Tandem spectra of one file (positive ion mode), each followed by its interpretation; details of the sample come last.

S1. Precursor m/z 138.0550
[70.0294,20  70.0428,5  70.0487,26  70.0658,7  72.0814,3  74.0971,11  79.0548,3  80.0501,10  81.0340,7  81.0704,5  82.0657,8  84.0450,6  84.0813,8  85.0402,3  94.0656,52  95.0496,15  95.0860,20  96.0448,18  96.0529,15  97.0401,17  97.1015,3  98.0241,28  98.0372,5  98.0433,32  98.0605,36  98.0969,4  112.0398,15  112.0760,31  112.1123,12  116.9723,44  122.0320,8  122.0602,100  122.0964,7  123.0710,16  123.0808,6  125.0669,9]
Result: The ion is C7H8NO2+. Elutes at 8.3 min.

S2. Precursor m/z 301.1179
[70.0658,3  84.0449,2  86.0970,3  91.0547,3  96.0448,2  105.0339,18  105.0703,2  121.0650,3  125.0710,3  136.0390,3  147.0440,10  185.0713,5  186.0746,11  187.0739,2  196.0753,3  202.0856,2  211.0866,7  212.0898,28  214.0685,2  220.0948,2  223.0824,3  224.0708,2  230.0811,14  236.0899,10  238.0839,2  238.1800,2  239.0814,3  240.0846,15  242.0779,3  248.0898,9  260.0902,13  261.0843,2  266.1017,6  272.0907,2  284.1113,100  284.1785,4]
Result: The ion is C16H17N2O4+. A better scan would help confirm this. Some main peaks are unassigned, so the spectrum may be mixed. Elutes at 8.3 min.

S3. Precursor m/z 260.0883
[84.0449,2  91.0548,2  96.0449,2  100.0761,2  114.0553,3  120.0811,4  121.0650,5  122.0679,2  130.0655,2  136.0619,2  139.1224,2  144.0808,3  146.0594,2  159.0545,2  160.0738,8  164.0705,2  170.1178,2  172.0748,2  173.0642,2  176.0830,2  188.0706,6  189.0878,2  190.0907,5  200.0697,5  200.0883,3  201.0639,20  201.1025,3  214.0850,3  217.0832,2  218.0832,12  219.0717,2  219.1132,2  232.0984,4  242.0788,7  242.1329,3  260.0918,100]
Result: Mass differences fit H2O to 242.0788. Small ions: 144.0808 C10H10N+, 136.0619 C5H6N5+, 130.0655 C9H8N+, 121.0650 C8H9O+, 120.0811 C8H10N+, 114.0553 C5H8NO2+, 100.0761 C5H10NO+, 96.0449 C5H6NO+, 91.0548 C7H7+, 84.0449 C4H6NO+. Formula: undetermined. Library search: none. Elutes at 8.3 min.

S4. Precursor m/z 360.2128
[72.0814,100(C4H10N+)  98.0605,9(C5H8NO+)  118.0865,3  144.0656,7(C6H10NO3+)  151.1230,1  152.1070,5(C9H14NO+)  171.1490,1  180.1019,2  197.1284,6(C10H17N2O2+)  215.1390,1  217.1546,14(C10H21N2O3+)  225.1233,9(C11H17N2O3+)  226.1075,1  243.1339,26(C11H19N2O4+)  297.1807,2  360.2129,16(C16H30N3O6+ (precursor))]
Result: [M+H]+ of C16H29N3O6; a weak lead is CC(C)C(NC(=O)C(NC(=O)CCCC(N)C(=O)O)C(C)C)C(=O)O or something close to it. Likely class: Carboxylic acids and derivatives. Elutes at 8.3 min.
Chance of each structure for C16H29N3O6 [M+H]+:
CC(C)C(NC(=O)C(NC(=O)CCCC(N)C(=O)O)C(C)C)C(=O)O (39%)
not listed (61%)

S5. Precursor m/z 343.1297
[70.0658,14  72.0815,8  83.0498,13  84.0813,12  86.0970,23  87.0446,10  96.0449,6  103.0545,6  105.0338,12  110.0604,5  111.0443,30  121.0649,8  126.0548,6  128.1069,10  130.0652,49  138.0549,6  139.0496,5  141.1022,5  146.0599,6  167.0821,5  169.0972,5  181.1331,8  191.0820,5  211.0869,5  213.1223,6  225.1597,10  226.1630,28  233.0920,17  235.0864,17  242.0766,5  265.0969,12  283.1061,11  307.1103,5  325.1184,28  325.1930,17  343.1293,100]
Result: Mass differences fit 2 H2O to 307.1103, C5H8O4 to 211.0869. Small ions: 169.0972 C8H13N2O2+, 167.0821 C8H11N2O2+, 146.0599 C9H8NO+, 141.1022 C7H13N2O+, 138.0549 C7H8NO2+, 130.0652 C9H8N+, 128.1069 C7H14NO+, 126.0548 C6H8NO2+, 121.0649 C8H9O+, 111.0443 C6H7O2+, 110.0604 C6H8NO+, 103.0545 C8H7+, 96.0449 C5H6NO+, 87.0446 C4H7O2+, 86.0970 C5H12N+, 84.0813 C5H10N+. Formula: undetermined. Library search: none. Elutes at 8.4 min.

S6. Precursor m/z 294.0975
[84.0813,23(C5H10N+)  86.0969,14  91.0546,11(C7H7+)  93.0703,15(C7H9+)  100.0397,23(C4H6NO2+)  102.0917,21  118.0652,20(C8H8N+)  120.0809,25(C8H10N+)  121.0286,18(C7H5O2+)  121.0649,100(C8H9O+)  122.0682,61  144.0443,63(C9H6NO+)  146.0600,14(C9H8NO+)  148.0755,10(C9H10NO+)  160.0755,9(C10H10NO+)  162.0548,49(C9H8NO2+)  168.1018,11  169.0760,16  173.1072,62  174.0548,19(C10H8NO2+)  174.1108,85  175.0627,10  176.0704,22(C10H10NO2+)  186.0549,17(C11H8NO2+)  188.0704,29(C11H10NO2+)  192.0654,52(C10H10NO3+)  201.1232,10  203.0574,32(C11H9NO3+•)  204.0653,54(C11H10NO3+ (loss of C3H6O3))  206.0810,24(C11H12NO3+ (loss of C3H4O3))  216.0653,57(C12H10NO3+ (loss of C2H6O3))  234.0757,71(C12H12NO4+ (loss of C2H4O2))  246.0757,42(C13H12NO4+ (loss of CH4O2))  252.0860,57(C12H14NO5+ (loss of C2H2O))  276.0862,36(C14H14NO5+ (loss of H2O))  294.0966,75(C14H16NO6+ (precursor))]
Result: Tentative composition C14H16NO6+. Elutes at 8.4 min.

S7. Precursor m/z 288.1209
[70.0658,3  80.0500,6(C5H6N+)  86.0969,2  88.0762,2  91.0547,4(C7H7+)  93.0703,9(C7H9+)  94.0655,4(C6H8N+)  95.0496,2  96.0448,2  103.0546,4  107.0493,2  110.0602,2  121.0649,100(C8H9O+)  122.0602,15(C7H8NO+)  125.0709,3  130.0652,25(C9H8N+)  148.1119,2  150.0552,2  156.0807,5(C11H10N+)  158.0962,2  182.0961,1  184.0754,2  186.0902,2  195.0761,2  200.1068,18(C13H14NO+ (loss of C3H4O3))  214.1224,4  218.0794,2  228.1013,3  229.0976,5  230.1174,10(C14H16NO2+ (loss of C2H2O2))  242.1172,23(C15H16NO2+ (loss of CH2O2))  246.0854,2  260.1278,24(C15H18NO3+ (loss of CO))  270.1115,9  270.2425,5  288.1245,9(C16H18NO4+ (precursor))]
Result: C16H18NO4+; most likely C16H17NO4 as [M+H]+. No structure assigned. Elutes at 8.4 min.

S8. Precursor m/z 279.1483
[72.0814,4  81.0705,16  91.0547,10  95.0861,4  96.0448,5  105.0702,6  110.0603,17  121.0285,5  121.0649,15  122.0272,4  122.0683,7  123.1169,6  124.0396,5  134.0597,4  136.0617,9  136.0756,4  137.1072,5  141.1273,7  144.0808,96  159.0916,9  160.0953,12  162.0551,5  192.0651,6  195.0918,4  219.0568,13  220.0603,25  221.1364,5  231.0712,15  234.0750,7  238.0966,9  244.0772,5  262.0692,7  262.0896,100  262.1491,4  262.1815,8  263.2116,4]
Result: Small ions: 159.0916 C10H11N2+, 144.0808 C10H10N+, 141.1273 C9H17O+, 123.1169 C9H15+, 121.0649 C8H9O+, 110.0603 C6H8NO+, 105.0702 C8H9+, 96.0448 C5H6NO+, 91.0547 C7H7+, 81.0705 C6H9+. Formula: undetermined. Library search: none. Elutes at 8.4 min.

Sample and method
MS platform: Q Exactive
Study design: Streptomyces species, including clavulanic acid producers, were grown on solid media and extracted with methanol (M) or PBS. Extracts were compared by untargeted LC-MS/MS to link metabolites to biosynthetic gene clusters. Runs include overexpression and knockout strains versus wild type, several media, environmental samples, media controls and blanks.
Run details: run type: medium control; medium: YMS; extract: methanol
Data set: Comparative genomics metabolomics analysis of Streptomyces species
Keywords: Clavulanic acid, Streptomyces, Microbial metabolomics
